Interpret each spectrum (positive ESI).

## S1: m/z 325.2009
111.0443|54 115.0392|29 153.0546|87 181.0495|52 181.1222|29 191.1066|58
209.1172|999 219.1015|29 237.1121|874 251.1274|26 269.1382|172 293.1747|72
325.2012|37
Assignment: Likely formula C18H28O5 ([M+H]+, ion C18H29O5+). Confidence 0.84. It comes off at 10.1 min.
Annotated peaks: 111.0443: C6H7O2+ | 153.0546: C8H9O3+ | 181.0495: C9H9O4+ | 191.1066: C12H15O2+ | 209.1172: C12H17O3+ | 237.1121: C13H17O4+ (loss of C5H12O) | 325.2012: C18H29O5+ (precursor)

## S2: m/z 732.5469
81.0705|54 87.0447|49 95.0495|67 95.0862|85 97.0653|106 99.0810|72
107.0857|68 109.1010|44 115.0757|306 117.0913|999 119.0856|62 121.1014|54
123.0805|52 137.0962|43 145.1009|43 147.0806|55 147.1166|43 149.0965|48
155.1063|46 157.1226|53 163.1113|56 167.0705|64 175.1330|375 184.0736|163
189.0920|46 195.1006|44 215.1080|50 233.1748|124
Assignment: Tentative composition C36H78NO13+. Confidence 0.57. It comes off at 9.9 min.
Candidates for C36H74O13 [M+NH4]+, with the chance of each: PPG (12), CC(O)COC(C)COC(C)COC(C)COC(C)COC(C)COC(C)COC(C)COC(C)COC(C)COC(C)COC(C)CO (31%) | not listed (69%)
Annotated peaks: 81.0705: C6H9+ | 87.0447: C4H7O2+ | 95.0495: C6H7O+ | 95.0862: C7H11+ | 97.0653: C6H9O+ | 99.0810: C6H11O+ | 107.0857: C8H11+ | 109.1010: C8H13+ | 115.0757: C6H11O2+ | 117.0913: C6H13O2+ | 119.0856: C9H11+ | 121.1014: C9H13+ | 123.0805: C8H11O+ | 137.0962: C9H13O+ | 145.1009: C11H13+ | 147.0806: C10H11O+ | 147.1166: C11H15+ | 149.0965: C10H13O+ | 155.1063: C9H15O2+ | 157.1226: C9H17O2+ | 167.0705: C9H11O3+ | 175.1330: C9H19O3+ | 184.0736: C9H12O4+• | 189.0920: C12H13O2+ | 215.1080: C14H15O2+ | 233.1748: C12H25O4+

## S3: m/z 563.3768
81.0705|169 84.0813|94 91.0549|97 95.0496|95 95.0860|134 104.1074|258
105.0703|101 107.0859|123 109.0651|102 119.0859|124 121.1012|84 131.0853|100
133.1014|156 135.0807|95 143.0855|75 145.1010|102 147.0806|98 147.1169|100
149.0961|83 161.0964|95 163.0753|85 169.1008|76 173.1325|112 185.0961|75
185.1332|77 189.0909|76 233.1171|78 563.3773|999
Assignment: Composition C32H52NO7+; not identified further. The selected precursor is its M+1 isotope peak. Confidence 0.96. It comes off at 10.0 min.

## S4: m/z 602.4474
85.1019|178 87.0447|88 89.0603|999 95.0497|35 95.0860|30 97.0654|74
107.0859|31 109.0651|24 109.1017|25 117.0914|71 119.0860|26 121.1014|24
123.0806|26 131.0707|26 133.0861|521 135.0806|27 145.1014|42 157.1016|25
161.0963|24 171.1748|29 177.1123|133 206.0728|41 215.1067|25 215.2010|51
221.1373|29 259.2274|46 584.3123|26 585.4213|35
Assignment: [M+NH4]+ of C29H60O11; a weak lead is CCCCCCCCCOCCOCCOCCOCCOCCOCCOCCOCCOCCOCCO or something close to it. Class: Organooxygen compounds. Confidence 0.51. It comes off at 10.0 min.
Candidates for C29H60O11 [M+NH4]+, with the chance of each: CCCCCCCCCOCCOCCOCCOCCOCCOCCOCCOCCOCCOCCO (27%) | not listed (73%)
Annotated peaks: 85.1019: C6H13+ | 87.0447: C4H7O2+ | 89.0603: C4H9O2+ | 97.0654: C6H9O+ | 117.0914: C6H13O2+ | 133.0861: C6H13O3+ | 145.1014: C11H13+ | 177.1123: C8H17O4+ | 215.2010: C13H27O2+ | 259.2274: C15H31O3+

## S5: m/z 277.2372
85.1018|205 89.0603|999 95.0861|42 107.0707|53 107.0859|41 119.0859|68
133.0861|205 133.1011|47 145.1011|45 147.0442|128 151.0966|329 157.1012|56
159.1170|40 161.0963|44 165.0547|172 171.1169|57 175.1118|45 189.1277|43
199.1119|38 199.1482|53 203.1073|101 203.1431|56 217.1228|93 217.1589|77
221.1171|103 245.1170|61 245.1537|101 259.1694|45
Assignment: Tentatively 2-[2-(2-nonoxyethoxy)ethoxy]ethanol, CCCCCCCCCOCCOCCOCCO (C15H32O4, [M+H]+). Class: Organooxygen compounds. Confidence 0.57. It comes off at 10.0 min.
Candidates for C15H32O4 [M+H]+, with the chance of each: 2-[2-(2-nonoxyethoxy)ethoxy]ethanol, CCCCCCCCCOCCOCCOCCO (57%) | not listed (43%)
Annotated peaks: 85.1018: C6H13+ | 95.0861: C7H11+ | 107.0707: C4H11O3+ | 107.0859: C8H11+ | 119.0859: C9H11+ | 133.1011: C10H13+ | 151.0966: C6H15O4+

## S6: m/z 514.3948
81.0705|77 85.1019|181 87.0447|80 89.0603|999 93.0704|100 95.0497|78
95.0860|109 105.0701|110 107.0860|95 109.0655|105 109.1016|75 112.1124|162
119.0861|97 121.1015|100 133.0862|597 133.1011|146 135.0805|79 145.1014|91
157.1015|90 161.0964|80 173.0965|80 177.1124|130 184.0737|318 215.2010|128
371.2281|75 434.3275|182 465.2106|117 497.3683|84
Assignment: Low-mass fragments fit 157.1015 C12H13+, 145.1014 C11H13+, 135.0805 C9H11O+, 133.0862 C6H13O3+, 121.1015 C9H13+, 119.0861 C9H11+, 112.1124 C7H14N+, 109.1016 C8H13+, 109.0655 C7H9O+, 107.0860 C8H11+, 105.0701 C8H9+, 95.0860 C7H11+, 95.0497 C6H7O+, 93.0704 C7H9+, 89.0603 C4H9O2+, 87.0447 C4H7O2+, 85.1019 C6H13+, 81.0705 C6H9+. Often a marker: 133.0862 (polyethylene glycol unit), 89.0603 (polyethylene glycol unit); isomers are possible. It comes off at 10.0 min.

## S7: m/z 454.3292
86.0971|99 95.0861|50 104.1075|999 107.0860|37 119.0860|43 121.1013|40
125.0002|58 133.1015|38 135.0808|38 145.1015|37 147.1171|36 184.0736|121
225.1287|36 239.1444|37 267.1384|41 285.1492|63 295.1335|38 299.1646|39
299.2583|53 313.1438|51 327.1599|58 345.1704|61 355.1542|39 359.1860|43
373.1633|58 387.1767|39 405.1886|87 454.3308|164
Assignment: A weak lead: LPC O-14:0, C22H48NO6P, [M+H]+. Confidence 0.69. It comes off at 9.8 min.
Annotated peaks: 86.0971: C5H12N+ | 95.0861: C7H11+ | 104.1075: C5H14NO+ | 119.0860: C9H11+ | 121.1013: C9H13+ | 125.0002: C2H6O4P+ | 184.0736: C5H15NO4P+ | 299.2583: C18H35O3+ | 454.3308: C22H49NO6P+ (precursor)

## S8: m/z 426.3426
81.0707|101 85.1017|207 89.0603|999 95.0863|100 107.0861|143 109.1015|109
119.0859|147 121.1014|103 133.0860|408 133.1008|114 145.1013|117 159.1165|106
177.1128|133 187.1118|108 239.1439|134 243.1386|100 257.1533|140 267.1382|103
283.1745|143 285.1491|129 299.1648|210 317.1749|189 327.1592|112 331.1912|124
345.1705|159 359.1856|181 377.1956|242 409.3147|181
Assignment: Likely formula C21H44O7 ([M+NH4]+, ion C21H48NO7+). Class: Organooxygen compounds. This scan alone may not settle the call. Confidence 0.88. It comes off at 10.0 min.
Candidates for C21H44O7 [M+NH4]+, with the chance of each: CCCCCCCCCOCCOCCOCCOCCOCCOCCO (18%) | not listed (82%)
Annotated peaks: 81.0707: C6H9+ | 85.1017: C6H13+ | 89.0603: C4H9O2+ | 95.0863: C7H11+ | 107.0861: C8H11+ | 109.1015: C8H13+ | 119.0859: C9H11+ | 121.1014: C9H13+ | 133.0860: C6H13O3+ | 133.1008: C10H13+ | 145.1013: C11H13+ | 159.1165: C12H15+ | 177.1128: C8H17O4+ | 187.1118: C13H15O+

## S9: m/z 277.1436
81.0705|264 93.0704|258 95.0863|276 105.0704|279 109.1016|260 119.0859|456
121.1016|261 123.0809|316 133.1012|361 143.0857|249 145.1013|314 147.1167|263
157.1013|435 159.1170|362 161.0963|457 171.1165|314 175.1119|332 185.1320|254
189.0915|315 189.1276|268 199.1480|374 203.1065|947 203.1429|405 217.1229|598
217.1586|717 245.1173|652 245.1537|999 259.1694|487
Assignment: Composition C16H21O4+; not identified further. Confidence 1.00. It comes off at 10.1 min.
Annotated peaks: 81.0705: C6H9+ | 93.0704: C7H9+ | 95.0863: C7H11+ | 105.0704: C8H9+ | 109.1016: C8H13+ | 119.0859: C9H11+ | 121.1016: C9H13+ | 123.0809: C8H11O+ | 133.1012: C10H13+ | 143.0857: C11H11+ | 145.1013: C11H13+ | 147.1167: C11H15+ | 157.1013: C12H13+ | 159.1170: C12H15+ | 161.0963: C11H13O+ | 171.1165: C13H15+ | 175.1119: C12H15O+ | 189.0915: C12H13O2+ (loss of C4H8O2) | 189.1276: C13H17O+ (loss of C3H4O3) | 199.1480: C15H19+ (loss of CH2O4) | 203.1065: C13H15O2+ (loss of C3H6O2) | 203.1429: C14H19O+ (loss of C2H2O3) | 217.1229: C14H17O2+ (loss of C2H4O2) | 245.1173: C15H17O3+ (loss of CH4O)

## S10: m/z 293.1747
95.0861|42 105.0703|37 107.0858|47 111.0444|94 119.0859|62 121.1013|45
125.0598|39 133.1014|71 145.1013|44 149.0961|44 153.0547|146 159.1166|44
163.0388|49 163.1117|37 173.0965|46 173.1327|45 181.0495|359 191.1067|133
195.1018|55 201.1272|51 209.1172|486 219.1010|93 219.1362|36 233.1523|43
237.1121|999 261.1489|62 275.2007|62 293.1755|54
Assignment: Likely formula C17H24O4 ([M+H]+, ion C17H25O4+). Confidence 0.81. It comes off at 10.1 min.
Annotated peaks: 95.0861: C7H11+ | 107.0858: C8H11+ | 111.0444: C6H7O2+ | 119.0859: C9H11+ | 121.1013: C9H13+ | 133.1014: C10H13+ | 145.1013: C11H13+ | 149.0961: C10H13O+ | 153.0547: C8H9O3+ | 159.1166: C12H15+ | 163.0388: C9H7O3+ | 173.0965: C12H13O+ | 173.1327: C13H17+ | 181.0495: C9H9O4+ | 191.1067: C12H15O2+ | 195.1018: C11H15O3+ (loss of C6H10O) | 201.1272: C14H17O+ (loss of C3H8O3) | 209.1172: C12H17O3+ (loss of C5H8O) | 237.1121: C13H17O4+ (loss of C4H8) | 261.1489: C16H21O3+ (loss of CH4O) | 293.1755: C17H25O4+ (precursor)

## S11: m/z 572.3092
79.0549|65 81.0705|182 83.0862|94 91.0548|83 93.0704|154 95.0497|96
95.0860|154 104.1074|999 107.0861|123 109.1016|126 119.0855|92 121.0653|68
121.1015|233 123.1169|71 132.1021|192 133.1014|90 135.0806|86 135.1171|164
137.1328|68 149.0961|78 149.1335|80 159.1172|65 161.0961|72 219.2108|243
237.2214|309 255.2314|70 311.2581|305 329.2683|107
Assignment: Composition C25H50NO11S+; not identified further. This scan alone may not settle the call. Confidence 0.93. It comes off at 10.0 min.
Annotated peaks: 79.0549: C6H7+ | 81.0705: C6H9+ | 83.0862: C6H11+ | 91.0548: C7H7+ | 93.0704: C7H9+ | 95.0497: C6H7O+ | 95.0860: C7H11+ | 107.0861: C8H11+ | 109.1016: C8H13+ | 119.0855: C9H11+ | 121.0653: C8H9O+ | 121.1015: C9H13+ | 123.1169: C9H15+ | 133.1014: C10H13+ | 135.0806: C9H11O+ | 135.1171: C10H15+ | 137.1328: C10H17+ | 149.0961: C10H13O+ | 149.1335: C11H17+ | 159.1172: C12H15+ | 161.0961: C11H13O+ | 219.2108: C16H27+ | 237.2214: C16H29O+

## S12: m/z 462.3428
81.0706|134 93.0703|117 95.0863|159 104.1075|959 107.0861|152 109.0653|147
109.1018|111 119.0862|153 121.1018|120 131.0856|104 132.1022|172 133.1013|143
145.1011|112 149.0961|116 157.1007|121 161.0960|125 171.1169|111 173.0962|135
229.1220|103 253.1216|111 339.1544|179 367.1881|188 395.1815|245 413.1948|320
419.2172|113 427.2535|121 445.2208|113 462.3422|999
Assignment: Likely LDGCC 14:0, CCCCCCCCCCCCCC(=O)OCC(O)COC(OCC[N+](C)(C)C)C(=O)[O-] or a close isomer (C24H47NO7, [M+H]+). This scan alone may not settle the call. Confidence 0.77. It comes off at 9.9 min.
Candidates for C24H47NO7 [M+H]+, with the chance of each: LDGCC 14:0, CCCCCCCCCCCCCC(=O)OCC(O)COC(OCC[N+](C)(C)C)C(=O)[O-] (27%) | not listed (73%)
Annotated peaks: 81.0706: C6H9+ | 93.0703: C7H9+ | 95.0863: C7H11+ | 104.1075: C5H14NO+ | 107.0861: C8H11+ | 109.0653: C7H9O+ | 109.1018: C8H13+ | 119.0862: C9H11+ | 121.1018: C9H13+ | 131.0856: C10H11+ | 132.1022: C6H14NO2+ | 133.1013: C10H13+ | 145.1011: C11H13+ | 149.0961: C10H13O+ | 161.0960: C11H13O+ | 171.1169: C13H15+ | 173.0962: C12H13O+ | 462.3422: C24H48NO7+ (precursor)

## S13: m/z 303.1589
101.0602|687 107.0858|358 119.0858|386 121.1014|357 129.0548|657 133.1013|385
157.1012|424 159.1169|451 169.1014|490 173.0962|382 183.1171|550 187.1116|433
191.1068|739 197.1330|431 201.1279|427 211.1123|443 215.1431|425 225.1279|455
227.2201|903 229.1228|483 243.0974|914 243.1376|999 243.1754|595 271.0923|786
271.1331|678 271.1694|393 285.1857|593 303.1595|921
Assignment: Tentative composition C18H23O4+. Confidence 0.52. It comes off at 10.0 min.
Annotated peaks: 101.0602: C5H9O2+ | 107.0858: C8H11+ | 119.0858: C9H11+ | 121.1014: C9H13+ | 129.0548: C6H9O3+ | 133.1013: C10H13+ | 157.1012: C12H13+ | 159.1169: C12H15+ | 169.1014: C13H13+ | 173.0962: C12H13O+ | 183.1171: C14H15+ | 187.1116: C13H15O+ | 191.1068: C12H15O2+ | 197.1330: C15H17+ | 201.1279: C14H17O+ | 211.1123: C15H15O+ (loss of C3H8O3) | 215.1431: C15H19O+ (loss of C3H4O3) | 225.1279: C16H17O+ (loss of C2H6O3) | 229.1228: C15H17O2+ (loss of C3H6O2) | 271.1331: C17H19O3+ (loss of CH4O) | 303.1595: C18H23O4+ (precursor)

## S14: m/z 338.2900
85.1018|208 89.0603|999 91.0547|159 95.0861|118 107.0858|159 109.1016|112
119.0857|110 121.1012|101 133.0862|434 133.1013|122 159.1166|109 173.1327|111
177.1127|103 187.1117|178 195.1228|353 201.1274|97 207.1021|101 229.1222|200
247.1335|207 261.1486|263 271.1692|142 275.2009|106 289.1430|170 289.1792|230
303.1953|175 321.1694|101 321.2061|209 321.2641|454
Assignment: [M+NH4]+ of C17H36O5; a weak lead is 2-[2-[2-(2-nonoxyethoxy)ethoxy]ethoxy]ethanol, CCCCCCCCCOCCOCCOCCOCCO or something close to it. Class: Organooxygen compounds. Confidence 0.51. It comes off at 10.1 min.
Candidates for C17H36O5 [M+NH4]+, with the chance of each: 2-[2-[2-(2-nonoxyethoxy)ethoxy]ethoxy]ethanol, CCCCCCCCCOCCOCCOCCOCCO (34%) | not listed (66%)
Annotated peaks: 85.1018: C6H13+ | 91.0547: C7H7+ | 95.0861: C7H11+ | 107.0858: C8H11+ | 109.1016: C8H13+ | 119.0857: C9H11+ | 121.1012: C9H13+ | 133.1013: C10H13+ | 159.1166: C12H15+ | 173.1327: C13H17+ | 195.1228: C8H19O5+ | 321.2641: C17H37O5+ (loss of NH3)

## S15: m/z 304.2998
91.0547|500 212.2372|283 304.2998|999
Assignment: Benzododecinium, CCCCCCCCCCCC[N+](C)(C)Cc1ccccc1 or a close isomer (C21H38N, [M]+). Confidence 0.97. It comes off at 10.0 min.
Candidates for C21H38N [M]+, with the chance of each: Benzododecinium, CCCCCCCCCCCC[N+](C)(C)Cc1ccccc1 (97%) | not listed (3%)
Annotated peaks: 91.0547: C7H7+ | 212.2372: C14H30N+ (loss of C7H8) | 304.2998: C21H38N+ (precursor)

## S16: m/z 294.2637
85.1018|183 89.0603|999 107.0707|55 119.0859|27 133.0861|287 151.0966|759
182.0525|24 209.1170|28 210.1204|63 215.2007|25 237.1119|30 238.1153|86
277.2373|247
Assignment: Tentatively 2-[2-(2-nonoxyethoxy)ethoxy]ethanol, CCCCCCCCCOCCOCCOCCO (C15H32O4, [M+NH4]+). Confidence 0.57. It comes off at 10.0 min.
Candidates for C15H32O4 [M+NH4]+, with the chance of each: 2-[2-(2-nonoxyethoxy)ethoxy]ethanol, CCCCCCCCCOCCOCCOCCO (57%) | 2-[2-[2-(7-methyloctoxy)ethoxy]ethoxy]ethanol, CC(C)CCCCCCOCCOCCOCCO (3%) | not listed (40%)
Annotated peaks: 85.1018: C6H13+ | 107.0707: C4H11O3+ | 151.0966: C6H15O4+ | 277.2373: C15H33O4+ (loss of NH3)

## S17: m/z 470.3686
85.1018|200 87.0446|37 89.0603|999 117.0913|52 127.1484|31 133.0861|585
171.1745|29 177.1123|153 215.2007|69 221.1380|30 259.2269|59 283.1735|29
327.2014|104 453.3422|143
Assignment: Tentatively CCCCCCCCCOCCOCCOCCOCCOCCOCCOCCO (C23H48O8, [M+NH4]+). Class: Organooxygen compounds. Confidence 0.62. It comes off at 10.0 min.
Candidates for C23H48O8 [M+NH4]+, with the chance of each: CCCCCCCCCOCCOCCOCCOCCOCCOCCOCCO (62%) | not listed (38%)
Annotated peaks: 85.1018: C6H13+ | 89.0603: C4H9O2+ | 117.0913: C6H13O2+ | 133.0861: C6H13O3+ | 177.1123: C8H17O4+ | 215.2007: C13H27O2+

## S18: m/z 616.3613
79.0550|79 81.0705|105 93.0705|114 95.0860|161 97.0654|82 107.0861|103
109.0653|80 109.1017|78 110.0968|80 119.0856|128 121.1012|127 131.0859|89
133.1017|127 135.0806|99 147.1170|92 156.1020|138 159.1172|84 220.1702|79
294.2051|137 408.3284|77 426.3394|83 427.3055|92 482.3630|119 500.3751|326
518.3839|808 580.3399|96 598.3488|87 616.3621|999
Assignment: Tentative composition C31H55NO9P+. Another ion of the same compound would help confirm this. Confidence 0.67. It comes off at 10.0 min.
Annotated peaks: 79.0550: C6H7+ | 81.0705: C6H9+ | 93.0705: C7H9+ | 95.0860: C7H11+ | 97.0654: C6H9O+ | 107.0861: C8H11+ | 109.0653: C7H9O+ | 109.1017: C8H13+ | 110.0968: C7H12N+ | 119.0856: C9H11+ | 121.1012: C9H13+ | 131.0859: C10H11+ | 133.1017: C10H13+ | 135.0806: C9H11O+ | 147.1170: C11H15+ | 156.1020: C8H14NO2+ | 159.1172: C12H15+ | 220.1702: C14H22NO+ | 408.3284: C28H42NO+ | 426.3394: C28H44NO2+ | 427.3055: C24H43O6+ | 580.3399: C31H51NO7P+ (loss of 2 H2O) | 616.3621: C31H55NO9P+ (precursor)

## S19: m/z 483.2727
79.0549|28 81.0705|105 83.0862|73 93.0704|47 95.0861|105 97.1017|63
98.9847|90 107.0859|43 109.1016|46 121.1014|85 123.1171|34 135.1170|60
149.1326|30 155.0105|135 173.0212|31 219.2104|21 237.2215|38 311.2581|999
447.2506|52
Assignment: Composition C22H44O9P+; not identified further. It comes off at 10.1 min.

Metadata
Source given for the study: environmental samples
Instrument: Q Exactive
Study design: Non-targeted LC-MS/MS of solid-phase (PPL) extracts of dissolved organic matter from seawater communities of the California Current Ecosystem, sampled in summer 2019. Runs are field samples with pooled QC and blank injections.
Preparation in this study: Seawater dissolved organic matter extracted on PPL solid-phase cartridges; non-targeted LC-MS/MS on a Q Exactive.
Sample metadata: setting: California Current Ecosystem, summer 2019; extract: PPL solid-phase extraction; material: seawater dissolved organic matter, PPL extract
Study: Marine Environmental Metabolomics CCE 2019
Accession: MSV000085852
